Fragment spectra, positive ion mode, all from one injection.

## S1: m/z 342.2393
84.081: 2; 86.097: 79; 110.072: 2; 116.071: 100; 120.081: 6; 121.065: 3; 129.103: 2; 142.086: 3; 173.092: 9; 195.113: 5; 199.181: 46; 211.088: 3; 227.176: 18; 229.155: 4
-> [M+H]+ of C17H31N3O4; a weak lead is Ile-Ile-Pro, CCC(C)C(N)C(=O)NC(C(=O)N1CCCC1C(=O)O)C(C)CC or something close to it. (p = 0.52). Retention time: 2.0 min.
Peak assignments: 227.176 C12H23N2O2+ loss of C5H9NO2 | 199.181 C11H23N2O+ loss of C6H9NO3 | 195.113 C10H15N2O2+ loss of C7H17NO2 | 173.092 C7H13N2O3+ loss of C10H19NO | 120.081 C8H10N+ | 116.071 C5H10NO2+ | 86.097 C5H12N+
Candidates for C17H31N3O4 [M+H]+, with the chance of each: Ile-Ile-Pro, CCC(C)C(N)C(=O)NC(C(=O)N1CCCC1C(=O)O)C(C)CC, p=0.25 | Ile-Leu-Pro, CCC(C)C(N)C(=O)NC(CC(C)C)C(=O)N1CCCC1C(=O)O, p=0.08 | Leu-Ile-Pro, CCC(C)C(NC(=O)C(N)CC(C)C)C(=O)N1CCCC1C(=O)O, p=0.05 | Leu-Leu-Pro, CC(C)CC(N)C(=O)NC(CC(C)C)C(=O)N1CCCC1C(=O)O, p=0.05 | something else, p=0.57

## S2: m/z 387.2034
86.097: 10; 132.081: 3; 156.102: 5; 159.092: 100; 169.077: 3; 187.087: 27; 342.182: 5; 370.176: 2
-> Likely formula C20H26N4O4 ([M+H]+, ion C20H27N4O4+). (p = 0.85). Retention time: 3.2 min.
Peak assignments: 342.182 C19H24N3O3+ loss of CH3NO | 187.087 C11H11N2O+ | 159.092 C10H11N2+ | 156.102 C8H14NO2+ | 86.097 C5H12N+

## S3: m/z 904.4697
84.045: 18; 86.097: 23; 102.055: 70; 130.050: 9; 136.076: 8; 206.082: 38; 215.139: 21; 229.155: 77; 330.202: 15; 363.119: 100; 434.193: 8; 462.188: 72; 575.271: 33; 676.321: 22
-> Small ions: 136.076 C8H10NO+, 130.050 C5H8NO3+, 102.055 C4H8NO2+, 86.097 C5H12N+, 84.045 C4H6NO+. No confident formula. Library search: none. Retention time: 3.3 min.

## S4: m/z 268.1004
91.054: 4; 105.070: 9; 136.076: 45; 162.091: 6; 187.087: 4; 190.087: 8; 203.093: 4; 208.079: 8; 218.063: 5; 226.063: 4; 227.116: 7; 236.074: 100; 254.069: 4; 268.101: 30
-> Ion formula probably C13H18NO3S+. (p = 0.80). Retention time: 3.6 min.
Peak assignments: 268.101 C13H18NO3S+ precursor | 236.074 C12H14NO2S+ loss of CH4O | 218.063 C12H12NOS+ loss of CH6O2 | 208.079 C11H14NOS+ loss of C2H4O2 | 190.087 C11H12NO2+ loss of C2H6OS | 162.091 C10H12NO+ loss of C3H6O2S | 136.076 C8H10NO+ loss of C5H8O2S | 105.070 C8H9+ loss of C5H9NO3S

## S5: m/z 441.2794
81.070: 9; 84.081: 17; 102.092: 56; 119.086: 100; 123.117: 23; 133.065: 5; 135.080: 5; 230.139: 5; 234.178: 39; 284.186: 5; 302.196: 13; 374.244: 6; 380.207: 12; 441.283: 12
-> Ion formula probably C22H38N3O6+. The selected precursor is its M+1 isotope peak. (p = 0.56). Retention time: 3.9 min.

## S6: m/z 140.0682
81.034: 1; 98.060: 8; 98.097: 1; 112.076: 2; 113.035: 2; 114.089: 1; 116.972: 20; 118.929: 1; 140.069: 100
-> Small ions: 98.060 C5H8NO+. No confident formula. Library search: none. Retention time: 5.5 min.

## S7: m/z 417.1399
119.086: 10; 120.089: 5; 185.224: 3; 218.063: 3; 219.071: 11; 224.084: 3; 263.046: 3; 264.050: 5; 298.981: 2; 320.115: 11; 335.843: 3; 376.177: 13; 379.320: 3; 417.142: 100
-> Small ions: 119.086 C9H11+. No confident formula. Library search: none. Retention time: 6.0 min.

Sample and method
Species: Homo sapiens
Instrument: Q Exactive
Sample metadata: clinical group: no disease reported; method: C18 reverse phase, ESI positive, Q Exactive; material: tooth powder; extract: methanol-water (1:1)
Title: phase2 1000 teeth
